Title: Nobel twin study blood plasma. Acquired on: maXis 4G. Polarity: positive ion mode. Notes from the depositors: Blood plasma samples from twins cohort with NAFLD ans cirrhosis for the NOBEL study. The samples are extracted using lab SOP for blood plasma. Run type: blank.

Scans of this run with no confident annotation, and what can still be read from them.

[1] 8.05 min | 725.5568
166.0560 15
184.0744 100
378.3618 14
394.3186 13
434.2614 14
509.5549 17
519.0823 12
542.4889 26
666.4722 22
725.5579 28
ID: Tentative composition C41H78N2O6P+. A better scan would help confirm this.

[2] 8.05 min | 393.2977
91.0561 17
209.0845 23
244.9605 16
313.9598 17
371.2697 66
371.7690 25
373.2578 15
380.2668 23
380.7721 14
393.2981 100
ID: Formula: undetermined. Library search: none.

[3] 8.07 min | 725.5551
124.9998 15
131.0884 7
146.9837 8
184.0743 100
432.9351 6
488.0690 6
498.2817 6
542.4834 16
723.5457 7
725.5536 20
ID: Tentatively the lipid SM 36:4;O2 (C41H77N2O6P, [M+H]+). A better scan would help confirm this.
Annotated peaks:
- 124.9998 = C2H6O4P+
- 146.9837 = C4H4O4P+
- 184.0743 = C5H15NO4P+
- 725.5536 = precursor

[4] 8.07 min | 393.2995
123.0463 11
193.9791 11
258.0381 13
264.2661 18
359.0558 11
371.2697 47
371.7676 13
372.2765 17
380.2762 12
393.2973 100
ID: Formula: undetermined. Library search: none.

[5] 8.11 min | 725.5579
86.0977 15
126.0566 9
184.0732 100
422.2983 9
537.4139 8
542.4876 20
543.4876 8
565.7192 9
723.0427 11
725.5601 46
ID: Probably SM 36:4;O2, C41H77N2O6P, as [M+H]+.
Annotated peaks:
- 184.0732 = C5H15NO4P+
- 725.5601 = precursor

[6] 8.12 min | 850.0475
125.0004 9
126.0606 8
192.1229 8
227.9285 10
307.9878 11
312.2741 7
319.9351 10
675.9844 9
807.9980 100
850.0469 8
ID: Mass differences fit C3H6 to 807.9980. Formula: undetermined. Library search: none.

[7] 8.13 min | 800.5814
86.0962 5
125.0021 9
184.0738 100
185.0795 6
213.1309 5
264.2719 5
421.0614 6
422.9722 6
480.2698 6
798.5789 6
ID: Probably PC 36:3;O, C44H82NO9P, as [M+H]+.
Annotated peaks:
- 86.0962 = C5H12N+
- 184.0738 = C5H15NO4P+
- 480.2698 = C22H43NO8P+

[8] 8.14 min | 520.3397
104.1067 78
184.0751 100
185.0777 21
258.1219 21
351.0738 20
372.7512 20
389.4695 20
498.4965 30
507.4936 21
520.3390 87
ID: C26H51NO7P+; most likely C26H50NO7P as [M+H]+. No structure assigned.

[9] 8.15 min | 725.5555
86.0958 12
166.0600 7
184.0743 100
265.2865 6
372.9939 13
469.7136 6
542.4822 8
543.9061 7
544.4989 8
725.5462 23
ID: Tentative composition C41H78N2O6P+. A better scan would help confirm this.

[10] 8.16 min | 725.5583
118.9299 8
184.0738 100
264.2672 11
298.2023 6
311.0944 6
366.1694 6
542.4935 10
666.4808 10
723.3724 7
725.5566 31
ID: C41H78N2O6P+; most likely C41H77N2O6P as [M+H]+. No structure assigned. Likely class: Sphingolipids.
Annotated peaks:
- 184.0738 = C5H15NO4P+
- 264.2672 = C18H34N+
- 542.4935 = C36H64NO2+
- 725.5566 = precursor

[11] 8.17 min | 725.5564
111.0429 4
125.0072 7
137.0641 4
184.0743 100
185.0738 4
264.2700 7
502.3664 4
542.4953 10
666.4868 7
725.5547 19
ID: Tentatively the lipid SM 36:4;O2 (C41H77N2O6P, [M+H]+).
Annotated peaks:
- 184.0743 = C5H15NO4P+
- 264.2700 = C18H34N+
- 502.3664 = C27H53NO5P+
- 542.4953 = C36H64NO2+
- 666.4868 = C38H69NO6P+ (C3H9N lost)
- 725.5547 = precursor

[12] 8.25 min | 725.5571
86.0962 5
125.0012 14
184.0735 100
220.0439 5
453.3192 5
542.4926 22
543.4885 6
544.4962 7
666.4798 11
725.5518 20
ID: C41H78N2O6P+; most likely C41H77N2O6P as [M+H]+. No structure assigned.
Annotated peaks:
- 86.0962 = C5H12N+
- 184.0735 = C5H15NO4P+
- 542.4926 = C36H64NO2+
- 725.5518 = precursor

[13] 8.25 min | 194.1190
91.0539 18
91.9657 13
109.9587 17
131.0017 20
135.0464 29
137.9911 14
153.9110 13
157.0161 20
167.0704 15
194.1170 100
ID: Mass differences fit C3H9N to 135.0464. Formula: undetermined. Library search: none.

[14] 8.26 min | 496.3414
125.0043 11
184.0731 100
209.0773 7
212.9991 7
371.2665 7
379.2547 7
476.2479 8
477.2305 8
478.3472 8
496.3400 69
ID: Tentative composition C24H51NO7P+.
Annotated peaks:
- 184.0731 = C5H15NO4P+
- 496.3400 = precursor

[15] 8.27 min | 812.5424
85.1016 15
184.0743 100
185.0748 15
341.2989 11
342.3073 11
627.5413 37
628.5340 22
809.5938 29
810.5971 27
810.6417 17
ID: Tentative composition C44H79NO10P+.
